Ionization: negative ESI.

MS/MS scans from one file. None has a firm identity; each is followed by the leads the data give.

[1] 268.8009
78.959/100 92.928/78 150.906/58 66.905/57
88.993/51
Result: Reads as inorganic or metal-containing ion. Estimated probability 0.65.

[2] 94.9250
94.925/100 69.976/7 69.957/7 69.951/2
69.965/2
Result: Reads as inorganic or metal-containing ion. Estimated probability 0.65.

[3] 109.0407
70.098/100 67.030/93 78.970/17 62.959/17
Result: C5H5N2O-; most likely C5H6N2O as [M-H]-. No structure assigned. Much of the strong signal is not assigned to this ion.

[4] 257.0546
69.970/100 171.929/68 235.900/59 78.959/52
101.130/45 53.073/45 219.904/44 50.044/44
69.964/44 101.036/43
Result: Reads as inorganic or metal-containing ion. Estimated probability 0.65.
